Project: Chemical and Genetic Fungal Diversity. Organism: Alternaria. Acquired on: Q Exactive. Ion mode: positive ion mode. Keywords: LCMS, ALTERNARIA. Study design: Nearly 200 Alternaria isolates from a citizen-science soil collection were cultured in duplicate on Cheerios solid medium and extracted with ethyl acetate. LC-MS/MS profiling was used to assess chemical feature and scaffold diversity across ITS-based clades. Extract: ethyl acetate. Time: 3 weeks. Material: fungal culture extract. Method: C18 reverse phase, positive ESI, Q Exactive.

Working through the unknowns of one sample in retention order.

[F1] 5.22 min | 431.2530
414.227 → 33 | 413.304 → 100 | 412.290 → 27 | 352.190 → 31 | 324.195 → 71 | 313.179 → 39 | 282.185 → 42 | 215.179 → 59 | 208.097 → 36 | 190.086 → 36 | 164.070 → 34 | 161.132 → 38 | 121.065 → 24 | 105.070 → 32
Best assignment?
Ion C24H35N2O5+, likely [M+NH4]+ of C24H31NO5; structure open. Confidence 0.80.
Peaks:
  414.227 C24H32NO5+
  352.190 C22H26NO3+
  324.195 C21H26NO2+
  313.179 C20H25O3+
  282.185 C19H24NO+
  215.179 C16H23+
  208.097 C11H14NO3+
  190.086 C11H12NO2+
  164.070 C9H10NO2+
  161.132 C12H17+
  121.065 C8H9O+
  105.070 C8H9+

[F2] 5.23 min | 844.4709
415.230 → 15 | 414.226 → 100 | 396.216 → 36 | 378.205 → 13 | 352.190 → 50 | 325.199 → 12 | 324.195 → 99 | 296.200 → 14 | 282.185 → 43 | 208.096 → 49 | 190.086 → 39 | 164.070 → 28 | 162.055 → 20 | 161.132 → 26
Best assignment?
Tentative composition C48H66N3O10+. Another ion of the same compound would help confirm this. Confidence 0.62.
Peaks:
  414.226 C24H32NO5+
  396.216 C24H30NO4+
  378.205 C24H28NO3+
  352.190 C22H26NO3+
  324.195 C21H26NO2+
  296.200 C20H26NO+
  282.185 C19H24NO+
  208.096 C11H14NO3+
  190.086 C11H12NO2+
  164.070 C9H10NO2+
  162.055 C9H8NO2+
  161.132 C12H17+

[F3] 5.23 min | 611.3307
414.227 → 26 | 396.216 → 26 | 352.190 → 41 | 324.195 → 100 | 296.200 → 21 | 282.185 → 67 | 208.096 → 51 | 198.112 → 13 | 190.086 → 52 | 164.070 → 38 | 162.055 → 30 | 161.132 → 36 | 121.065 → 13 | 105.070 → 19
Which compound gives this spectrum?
Fragments with one fitting formula: 161.132 C12H17+, 121.065 C8H9O+, 105.070 C8H9+. Ranked ion formulas (unconfirmed): C34H47N2O8+ 0.14.

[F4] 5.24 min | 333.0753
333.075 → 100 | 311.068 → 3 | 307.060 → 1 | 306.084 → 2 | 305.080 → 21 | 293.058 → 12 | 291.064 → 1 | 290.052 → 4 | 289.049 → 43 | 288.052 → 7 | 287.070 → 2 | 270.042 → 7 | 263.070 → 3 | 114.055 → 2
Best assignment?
Tentative composition C20H13O5+. A better scan would help confirm this. Confidence 0.83.
Peaks:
  333.075 C20H13O5+ precursor
  305.080 C19H13O4+
  287.070 C19H11O3+
  263.070 C17H11O3+
Chance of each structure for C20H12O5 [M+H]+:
  12% Truncatone C, O=C1CCC(O)=c2c1c1c3ccc(O)c4c(O)ccc(c-1cc2=O)c34
  7% 1,4,9-trihydroxy-1,2-dihydroperylene-3,10-dione, O=c1ccc2c3c(c4ccc(O)c5c(=O)ccc2c45)C(O)CC(O)=c13
  3% O=C1CC2(O)C(=C3C=CC(=O)c4c(O)ccc2c43)c2cccc(O)c21
  78% not listed

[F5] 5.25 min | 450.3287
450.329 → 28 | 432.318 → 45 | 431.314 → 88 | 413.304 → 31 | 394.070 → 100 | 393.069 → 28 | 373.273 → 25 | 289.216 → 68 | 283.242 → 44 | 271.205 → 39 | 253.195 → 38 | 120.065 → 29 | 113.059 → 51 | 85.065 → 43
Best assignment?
Ion C27H45O5+, likely [M+H]+ of C27H44O5; structure open. What was isolated is the M+1 isotope of that ion. Confidence 0.76.

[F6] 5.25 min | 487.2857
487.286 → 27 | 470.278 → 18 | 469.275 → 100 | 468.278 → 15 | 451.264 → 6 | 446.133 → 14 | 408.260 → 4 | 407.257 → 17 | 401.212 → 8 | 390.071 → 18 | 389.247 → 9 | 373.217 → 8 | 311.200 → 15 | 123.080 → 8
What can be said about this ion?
Losses from the precursor: H2O to 469.275. Fragments with one fitting formula: 123.080 C8H11O+.

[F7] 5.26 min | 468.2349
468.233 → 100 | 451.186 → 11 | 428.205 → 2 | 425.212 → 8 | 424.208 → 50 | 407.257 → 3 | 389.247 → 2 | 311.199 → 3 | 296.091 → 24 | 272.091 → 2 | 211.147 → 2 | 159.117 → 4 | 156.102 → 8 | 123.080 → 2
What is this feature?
Tentative composition C25H35NNaO6+. Confidence 0.63.
Peaks:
  468.233 C25H35NNaO6+ precursor
  424.208 C23H31NNaO5+
  311.199 C21H27O2+
  272.091 C15H14NO4+
  211.147 C16H19+
  159.117 C12H15+
  156.102 C8H14NO2+
  123.080 C8H11O+

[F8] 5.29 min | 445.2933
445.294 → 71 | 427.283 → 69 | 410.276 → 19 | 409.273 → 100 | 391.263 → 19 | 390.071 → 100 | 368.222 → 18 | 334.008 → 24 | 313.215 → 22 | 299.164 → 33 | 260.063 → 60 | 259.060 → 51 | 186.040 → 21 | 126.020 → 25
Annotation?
Tentative composition C27H41O5+. Much of the strong signal is not assigned to this ion.

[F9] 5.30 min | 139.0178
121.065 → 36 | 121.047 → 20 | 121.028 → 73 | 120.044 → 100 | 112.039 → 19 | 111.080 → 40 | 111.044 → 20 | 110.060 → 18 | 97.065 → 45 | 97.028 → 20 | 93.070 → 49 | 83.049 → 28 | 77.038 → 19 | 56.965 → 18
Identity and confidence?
Reads as calcium adduct ion (CaC4H7N2O+). A better scan would help confirm this. Confidence 0.77.

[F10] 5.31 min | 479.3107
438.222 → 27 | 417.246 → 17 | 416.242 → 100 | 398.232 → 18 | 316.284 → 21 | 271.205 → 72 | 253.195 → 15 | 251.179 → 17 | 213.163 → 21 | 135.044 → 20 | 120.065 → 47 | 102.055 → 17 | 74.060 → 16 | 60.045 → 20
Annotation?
Ranked ion formulas (unconfirmed): C26H43N2O6+ 0.62. Under C26H43N2O6+: main product ions: 416.242 C24H34NO5+, 398.232 C24H32NO4+, 316.284 C18H38NO3+, 271.205 C19H27O+, 253.195 C19H25+, 251.179 C19H23+, 213.163 C16H21+, 135.044 C8H7O2+, 120.065 C4H10NO3+, 102.055 C4H8NO2+, 74.060 C3H8NO+, 60.045 C2H6NO+.

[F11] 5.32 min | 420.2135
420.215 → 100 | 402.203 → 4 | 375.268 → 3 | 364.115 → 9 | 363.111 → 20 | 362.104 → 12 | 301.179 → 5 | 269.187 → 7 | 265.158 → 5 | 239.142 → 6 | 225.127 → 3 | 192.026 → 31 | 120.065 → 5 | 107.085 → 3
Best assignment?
Ion C24H31NNaO4+, likely [M+Na]+ of C24H31NO4; structure open. Confidence 0.79.
Peaks:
  420.215 C24H31NNaO4+ precursor
  402.203 C24H29NNaO3+
  301.179 C19H25O3+
  269.187 C17H26NaO+
  265.158 C19H21O+
  239.142 C17H19O+
  225.127 C16H17O+
  192.026 C7H7NNaO4+
  120.065 C4H10NO3+
  107.085 C8H11+

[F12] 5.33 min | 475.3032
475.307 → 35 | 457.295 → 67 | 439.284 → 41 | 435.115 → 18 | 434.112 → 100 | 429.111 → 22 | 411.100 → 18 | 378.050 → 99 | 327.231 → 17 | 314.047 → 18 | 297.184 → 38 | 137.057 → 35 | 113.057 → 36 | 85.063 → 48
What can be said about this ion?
Tentative composition C28H43O6+. A better scan would help confirm this. Much of the strong signal is not assigned to this ion.

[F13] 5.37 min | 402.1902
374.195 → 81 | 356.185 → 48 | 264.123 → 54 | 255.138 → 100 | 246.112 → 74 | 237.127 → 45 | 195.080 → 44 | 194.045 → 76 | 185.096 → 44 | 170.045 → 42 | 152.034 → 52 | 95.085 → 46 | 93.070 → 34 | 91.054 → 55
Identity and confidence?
Ion C22H28NO6+, likely [M+H]+ of C22H27NO6; structure open. A better scan would help confirm this. Confidence 0.78.
Peaks:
  374.195 C21H28NO5+
  356.185 C21H26NO4+
  264.123 C14H18NO4+
  255.138 C17H19O2+
  246.112 C14H16NO3+
  237.127 C17H17O+
  195.080 C14H11O+
  194.045 C9H8NO4+
  185.096 C13H13O+
  170.045 C7H8NO4+
  152.034 C7H6NO3+
  95.085 C7H11+
  93.070 C7H9+
  91.054 C7H7+
Chance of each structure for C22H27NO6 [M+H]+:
  23% Lucilactaene, CC=C(C=C(C)C=CC=CC=C(C)C(=O)C1C(O)=NC2(O)CCOC12)C(=O)OC
  11% CC=C(C=C(C)C=CC=CC=C(C)C(=O)C12OC1C(CCO)NC2=O)C(=O)OC
  66% not listed

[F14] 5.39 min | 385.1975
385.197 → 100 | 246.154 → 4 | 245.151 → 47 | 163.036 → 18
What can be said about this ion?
Ion C21H30NaO5+, likely [M+Na]+ of C21H30O5; structure open. Confidence 0.72.
Peaks:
  385.197 C21H30NaO5+ precursor
  245.151 C14H22NaO2+
  163.036 C7H8NaO3+
Chance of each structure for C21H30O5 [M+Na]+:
  6% Talarolutin A, CC1CC(=O)C2=C(O1)OC1(C)CCC3C(C)(C)C(O)CC(=O)C3(C)C1C2
  4% CC1CC(=O)C2=C(O1)OC1(C)CCC3(O)C(C)(C)CCC(=O)C3(C)C1C2
  90% not listed

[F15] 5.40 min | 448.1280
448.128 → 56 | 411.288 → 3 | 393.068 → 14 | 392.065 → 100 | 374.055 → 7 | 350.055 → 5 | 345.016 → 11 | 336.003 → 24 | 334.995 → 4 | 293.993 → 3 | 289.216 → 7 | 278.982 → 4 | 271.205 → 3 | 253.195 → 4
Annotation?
Reads as metal adduct ion. Confidence 0.50.

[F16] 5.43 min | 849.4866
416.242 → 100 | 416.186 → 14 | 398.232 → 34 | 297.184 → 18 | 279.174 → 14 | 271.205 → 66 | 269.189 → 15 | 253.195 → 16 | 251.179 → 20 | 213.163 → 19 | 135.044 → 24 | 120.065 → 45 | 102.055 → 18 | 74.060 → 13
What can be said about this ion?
Tentative composition C48H69N2O11+. Another ion of the same compound would help confirm this. Confidence 0.54.
Peaks:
  416.242 C24H34NO5+
  416.186 C26H26NO4+
  398.232 C24H32NO4+
  297.184 C20H25O2+
  279.174 C20H23O+
  271.205 C19H27O+
  269.189 C19H25O+
  253.195 C19H25+
  251.179 C19H23+
  213.163 C16H21+
  135.044 C8H7O2+
  120.065 C4H10NO3+
  102.055 C4H8NO2+
  74.060 C3H8NO+

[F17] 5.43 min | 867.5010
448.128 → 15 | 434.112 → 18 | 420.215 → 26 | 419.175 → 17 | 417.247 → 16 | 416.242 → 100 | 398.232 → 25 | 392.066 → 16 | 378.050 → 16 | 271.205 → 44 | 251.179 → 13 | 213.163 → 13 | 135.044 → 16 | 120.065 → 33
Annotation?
Fragments with one fitting formula: 120.065 C4H10NO3+.

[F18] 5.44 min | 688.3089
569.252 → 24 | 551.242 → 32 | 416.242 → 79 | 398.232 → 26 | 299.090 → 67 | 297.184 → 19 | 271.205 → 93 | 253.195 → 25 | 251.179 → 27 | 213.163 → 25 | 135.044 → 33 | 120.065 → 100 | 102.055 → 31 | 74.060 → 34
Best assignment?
Ranked ion formulas (unconfirmed): C32H51NO13P+ 0.71; C39H46NO10+ 0.21. Under C32H51NO13P+: assigned ions: 569.252 C28H42O10P+, 416.242 C24H34NO5+, 398.232 C24H32NO4+, 299.090 C17H15O5+, 297.184 C20H25O2+, 271.205 C19H27O+, 253.195 C19H25+, 251.179 C19H23+, 213.163 C16H21+, 135.044 C8H7O2+, 120.065 C4H10NO3+, 102.055 C4H8NO2+, 74.060 C3H8NO+.

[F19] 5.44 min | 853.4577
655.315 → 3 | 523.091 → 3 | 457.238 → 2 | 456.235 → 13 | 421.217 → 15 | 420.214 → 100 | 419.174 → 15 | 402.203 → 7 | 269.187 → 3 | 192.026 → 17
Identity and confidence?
Tentative composition C48H66N2NaO10+. Another ion of the same compound would help confirm this. Confidence 0.70.
Peaks:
  456.235 C24H35NNaO6+
  420.214 C24H31NNaO4+
  419.174 C28H23N2O2+
  402.203 C24H29NNaO3+
  192.026 C7H7NNaO4+

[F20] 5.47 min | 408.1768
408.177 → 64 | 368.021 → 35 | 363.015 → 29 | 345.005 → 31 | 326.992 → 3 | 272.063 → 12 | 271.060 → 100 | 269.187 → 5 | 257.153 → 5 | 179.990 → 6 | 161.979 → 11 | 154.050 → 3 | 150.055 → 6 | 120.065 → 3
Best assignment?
Ion C22H27NNaO5+, likely [M+Na]+ of C22H27NO5; structure open. Another ion of the same compound would help confirm this. Confidence 0.77.
Peaks:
  408.177 C22H27NNaO5+ precursor
  271.060 C15H11O5+
  257.153 C17H21O2+
  179.990 C5H3NNaO5+
  150.055 C8H8NO2+

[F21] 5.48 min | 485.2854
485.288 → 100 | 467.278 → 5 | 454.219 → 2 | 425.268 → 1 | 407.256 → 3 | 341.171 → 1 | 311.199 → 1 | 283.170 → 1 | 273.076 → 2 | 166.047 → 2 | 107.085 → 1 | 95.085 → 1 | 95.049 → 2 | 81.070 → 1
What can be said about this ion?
Fragments with one fitting formula: 107.085 C8H11+, 95.085 C7H11+, 95.049 C6H7O+, 81.070 C6H9+.

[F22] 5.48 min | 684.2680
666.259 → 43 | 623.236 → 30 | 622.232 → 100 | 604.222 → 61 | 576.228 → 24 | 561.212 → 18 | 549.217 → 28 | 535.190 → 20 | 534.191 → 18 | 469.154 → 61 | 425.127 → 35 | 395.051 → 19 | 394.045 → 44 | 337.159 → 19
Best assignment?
Losses from the precursor: H2O to 666.259.

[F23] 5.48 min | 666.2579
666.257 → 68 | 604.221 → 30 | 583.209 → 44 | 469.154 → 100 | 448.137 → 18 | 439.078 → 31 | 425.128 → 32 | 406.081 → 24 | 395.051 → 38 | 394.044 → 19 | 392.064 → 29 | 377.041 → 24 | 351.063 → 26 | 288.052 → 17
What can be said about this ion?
Not annotated.

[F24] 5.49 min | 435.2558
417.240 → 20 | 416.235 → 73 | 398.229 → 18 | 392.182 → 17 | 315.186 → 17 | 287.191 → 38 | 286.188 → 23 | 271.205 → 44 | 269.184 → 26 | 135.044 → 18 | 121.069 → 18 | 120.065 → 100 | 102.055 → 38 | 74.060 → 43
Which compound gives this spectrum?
Fragments with one fitting formula: 120.065 C4H10NO3+, 102.055 C4H8NO2+, 74.060 C3H8NO+.

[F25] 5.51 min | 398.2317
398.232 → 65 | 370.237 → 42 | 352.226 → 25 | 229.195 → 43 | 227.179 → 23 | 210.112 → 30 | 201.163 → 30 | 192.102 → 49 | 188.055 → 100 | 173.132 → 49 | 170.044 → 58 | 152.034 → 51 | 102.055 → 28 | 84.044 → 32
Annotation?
Ion C24H32NO4+, likely [M+H]+ of C24H31NO4; structure open. Likely class: Pyrrolines. Confidence 0.90.
Peaks:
  398.232 C24H32NO4+ precursor
  370.237 C23H32NO3+
  352.226 C23H30NO2+
  229.195 C17H25+
  227.179 C17H23+
  210.112 C11H16NO3+
  201.163 C15H21+
  192.102 C11H14NO2+
  173.132 C13H17+
  170.044 C7H8NO4+
  152.034 C7H6NO3+
  102.055 C4H8NO2+
  84.044 C4H6NO+
Chance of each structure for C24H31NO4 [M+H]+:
  15% Altercrasin E, CC=CC1C=C2C=CC3CC(C)CCC3C2(C)C(=O)C12C(=O)NC(C(C)O)C2=O
  10% CC=CC=CC1C=CC2CC(C)C=CC2C1(C)C(O)=C1C(=O)NC(C(C)O)C1=O (in silico)
  75% not listed

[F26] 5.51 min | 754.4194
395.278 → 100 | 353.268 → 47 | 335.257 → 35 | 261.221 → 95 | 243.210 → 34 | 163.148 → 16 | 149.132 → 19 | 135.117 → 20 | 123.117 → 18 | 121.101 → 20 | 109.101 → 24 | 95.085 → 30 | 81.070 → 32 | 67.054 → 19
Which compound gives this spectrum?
Ranked ion formulas (unconfirmed): C35H64NO16+ 0.59. Top candidate: [M+NH4]+ of C35H60O16. Under C35H64NO16+: fragment formulas: 395.278 C23H39O5+, 353.268 C21H37O4+, 335.257 C21H35O3+, 261.221 C18H29O+, 243.210 C18H27+, 163.148 C12H19+, 149.132 C11H17+, 135.117 C10H15+, 123.117 C9H15+, 121.101 C9H13+, 109.101 C8H13+, 95.085 C7H11+, 81.070 C6H9+, 67.054 C5H7+.

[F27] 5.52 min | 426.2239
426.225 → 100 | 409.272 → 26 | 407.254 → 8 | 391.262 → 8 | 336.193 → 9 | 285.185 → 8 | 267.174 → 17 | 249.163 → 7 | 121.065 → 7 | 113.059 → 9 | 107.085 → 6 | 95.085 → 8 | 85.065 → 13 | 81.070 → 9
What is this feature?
Tentative composition C23H33NNaO5+. Another ion of the same compound would help confirm this. Confidence 0.55.
Peaks:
  426.225 C23H33NNaO5+ precursor
  336.193 C20H27NNaO2+
  285.185 C19H25O2+
  267.174 C19H23O+
  249.163 C19H21+
  121.065 C8H9O+
  113.059 C6H9O2+
  107.085 C8H11+
  95.085 C7H11+
  85.065 C5H9O+
  81.070 C6H9+

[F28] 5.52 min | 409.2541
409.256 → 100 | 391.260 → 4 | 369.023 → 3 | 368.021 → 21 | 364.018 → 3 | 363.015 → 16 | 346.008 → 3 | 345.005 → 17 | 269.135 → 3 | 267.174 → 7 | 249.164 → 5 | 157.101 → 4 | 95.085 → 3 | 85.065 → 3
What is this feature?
Fragments with one fitting formula: 157.101 C12H13+, 95.085 C7H11+, 85.065 C5H9O+.

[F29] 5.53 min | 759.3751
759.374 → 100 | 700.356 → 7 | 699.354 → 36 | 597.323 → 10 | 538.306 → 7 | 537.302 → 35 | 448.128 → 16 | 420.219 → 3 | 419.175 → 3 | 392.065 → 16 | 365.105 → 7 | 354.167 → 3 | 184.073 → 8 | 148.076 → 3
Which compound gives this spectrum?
Losses from the precursor: C2H4O2 to 699.354, C6H10O5 to 597.323.
